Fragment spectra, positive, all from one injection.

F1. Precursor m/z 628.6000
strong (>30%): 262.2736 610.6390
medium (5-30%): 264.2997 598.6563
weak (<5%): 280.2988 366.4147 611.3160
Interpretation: Composition C42H78NO2+; not identified further. This scan alone may not settle the call. Some main peaks are unassigned, so the spectrum may be mixed. Eluted at 63.1 min.

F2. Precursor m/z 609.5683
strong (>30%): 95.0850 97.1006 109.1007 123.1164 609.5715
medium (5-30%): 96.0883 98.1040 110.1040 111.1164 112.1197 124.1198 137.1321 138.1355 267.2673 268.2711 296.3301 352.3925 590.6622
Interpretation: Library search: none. Formula candidates: C41H73N2O+, score 0.28. Small ions: 137.1321 C10H17+, 123.1164 C9H15+, 111.1164 C8H15+, 109.1007 C8H13+, 97.1006 C7H13+, 95.0850 C7H11+. Eluted at 66.2 min.

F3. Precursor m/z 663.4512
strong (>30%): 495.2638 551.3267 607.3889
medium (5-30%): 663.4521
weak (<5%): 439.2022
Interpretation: [M+H]+ of C42H63O4P; probably Tris(2,4-di-tert-butylphenyl)phosphate, CC(C)(C)c1ccc(OP(=O)(Oc2ccc(C(C)(C)C)cc2C(C)(C)C)Oc2ccc(C(C)(C)C)cc2C(C)(C)C)c(C(C)(C)C)c1 or a near isomer. Class: Organic phosphoric acids and derivatives. Eluted at 63.7 min.
Peaks:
- m/z 663.4521 C42H64O4P+ (precursor)
- m/z 607.3889 C38H56O4P+ (C4H8 lost)
- m/z 551.3267 C34H48O4P+
- m/z 495.2638 C30H40O4P+
- m/z 439.2022 C26H32O4P+
Candidates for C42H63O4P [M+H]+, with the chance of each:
- Tris(2,4-di-tert-butylphenyl)phosphate, CC(C)(C)c1ccc(OP(=O)(Oc2ccc(C(C)(C)C)cc2C(C)(C)C)Oc2ccc(C(C)(C)C)cc2C(C)(C)C)c(C(C)(C)C)c1 0.40
- tris(3,5-ditert-butylphenyl) phosphate, CC(C)(C)c1cc(OP(=O)(Oc2cc(C(C)(C)C)cc(C(C)(C)C)c2)Oc2cc(C(C)(C)C)cc(C(C)(C)C)c2)cc(C(C)(C)C)c1 0.04
- none of these 0.56

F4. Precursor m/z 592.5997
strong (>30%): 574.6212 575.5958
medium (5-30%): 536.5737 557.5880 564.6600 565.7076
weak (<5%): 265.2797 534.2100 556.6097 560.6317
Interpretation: Composition C39H78NO2+; not identified further. This scan alone may not settle the call. Eluted at 65.0 min.
Peaks:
- m/z 536.5737 C36H74NO+ (C3H4O lost)

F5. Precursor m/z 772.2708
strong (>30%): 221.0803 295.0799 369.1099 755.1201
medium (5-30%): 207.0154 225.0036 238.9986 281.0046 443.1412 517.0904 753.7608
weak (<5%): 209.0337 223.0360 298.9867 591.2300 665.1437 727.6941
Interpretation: Reads as siloxane background ion. This scan alone may not settle the call. Eluted at 66.2 min.

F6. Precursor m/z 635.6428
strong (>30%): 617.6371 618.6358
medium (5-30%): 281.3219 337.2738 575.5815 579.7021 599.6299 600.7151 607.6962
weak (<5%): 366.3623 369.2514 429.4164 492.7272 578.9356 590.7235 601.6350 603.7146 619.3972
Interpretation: Reads as inorganic or metal-containing ion. Eluted at 65.9 min.

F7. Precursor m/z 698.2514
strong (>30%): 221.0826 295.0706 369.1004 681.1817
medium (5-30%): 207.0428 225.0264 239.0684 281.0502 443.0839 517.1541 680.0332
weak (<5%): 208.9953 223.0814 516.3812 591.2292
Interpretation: Reads as siloxane background ion. This scan alone may not settle the call. Eluted at 64.6 min.

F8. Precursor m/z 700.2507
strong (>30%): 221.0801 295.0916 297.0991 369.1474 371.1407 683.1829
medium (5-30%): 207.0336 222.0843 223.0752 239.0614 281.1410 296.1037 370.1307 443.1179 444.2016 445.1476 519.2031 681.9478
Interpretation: Reads as siloxane background ion. This scan alone may not settle the call. Eluted at 64.7 min.

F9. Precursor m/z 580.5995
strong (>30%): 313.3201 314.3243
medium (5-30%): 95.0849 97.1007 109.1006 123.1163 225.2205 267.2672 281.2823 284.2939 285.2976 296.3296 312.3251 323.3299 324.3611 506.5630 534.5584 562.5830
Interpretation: Best ion formula, uncertain: C38H78NO2+. This scan alone may not settle the call. Eluted at 65.3 min.
Peaks:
- m/z 534.5584 C36H72NO+ (C2H6O lost)
- m/z 506.5630 C35H72N+ (C3H6O2 lost)
- m/z 324.3611 C22H46N+
- m/z 323.3299 C22H43O+
- m/z 312.3251 C20H42NO+
- m/z 296.3296 C20H42N+
- m/z 284.2939 C18H38NO+
- m/z 281.2823 C19H37O+
- m/z 267.2672 C18H35O+
- m/z 225.2205 C15H29O+
- m/z 123.1163 C9H15+
- m/z 109.1006 C8H13+
- m/z 97.1007 C7H13+
- m/z 95.0849 C7H11+

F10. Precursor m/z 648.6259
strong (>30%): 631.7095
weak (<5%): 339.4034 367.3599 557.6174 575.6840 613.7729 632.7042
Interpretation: Composition C42H82NO3+; not identified further. This scan alone may not settle the call. Some main peaks are unassigned, so the spectrum may be mixed. Eluted at 64.7 min.

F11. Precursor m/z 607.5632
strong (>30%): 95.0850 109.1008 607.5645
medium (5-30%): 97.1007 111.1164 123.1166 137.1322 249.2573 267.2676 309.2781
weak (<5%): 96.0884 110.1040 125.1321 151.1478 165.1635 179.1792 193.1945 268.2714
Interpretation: Composition C39H75O4+; not identified further. Class: Glycerolipids. Eluted at 66.1 min.
Peaks:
- m/z 607.5645 C39H75O4+ (precursor)
- m/z 309.2781 C20H37O2+
- m/z 267.2676 C18H35O+
- m/z 249.2573 C18H33+
- m/z 165.1635 C12H21+
- m/z 151.1478 C11H19+
- m/z 137.1322 C10H17+
- m/z 125.1321 C9H17+
- m/z 123.1166 C9H15+
- m/z 111.1164 C8H15+
- m/z 109.1008 C8H13+
- m/z 97.1007 C7H13+
- m/z 95.0850 C7H11+

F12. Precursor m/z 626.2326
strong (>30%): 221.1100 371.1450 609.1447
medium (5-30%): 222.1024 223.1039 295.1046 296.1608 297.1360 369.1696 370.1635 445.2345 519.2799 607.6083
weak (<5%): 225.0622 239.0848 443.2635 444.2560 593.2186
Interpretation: Reads as siloxane background ion. This scan alone may not settle the call. Eluted at 62.6 min.

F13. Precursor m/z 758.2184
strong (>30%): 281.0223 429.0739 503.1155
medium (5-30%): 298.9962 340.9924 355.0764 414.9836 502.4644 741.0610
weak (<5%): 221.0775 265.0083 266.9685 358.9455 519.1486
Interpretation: Reads as siloxane background ion. This scan alone may not settle the call. Eluted at 64.5 min.

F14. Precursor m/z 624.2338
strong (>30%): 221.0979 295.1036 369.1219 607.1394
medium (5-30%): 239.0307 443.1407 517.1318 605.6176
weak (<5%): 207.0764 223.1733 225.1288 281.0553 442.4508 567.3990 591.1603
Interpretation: Reads as siloxane background ion. This scan alone may not settle the call. Eluted at 62.6 min.

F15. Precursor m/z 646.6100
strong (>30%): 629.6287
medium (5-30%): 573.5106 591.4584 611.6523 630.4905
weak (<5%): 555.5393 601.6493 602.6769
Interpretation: Composition C42H80NO3+; not identified further. This scan alone may not settle the call. Some main peaks are unassigned, so the spectrum may be mixed. Eluted at 63.1 min.

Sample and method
Organism or sample type: Homo sapiens
Acquired on: LTQ Orbitrap Velos
Treatment: icMERS-CoV infection
Time: 24 h
Extract: MPLEx chloroform phase (lipids)
Material: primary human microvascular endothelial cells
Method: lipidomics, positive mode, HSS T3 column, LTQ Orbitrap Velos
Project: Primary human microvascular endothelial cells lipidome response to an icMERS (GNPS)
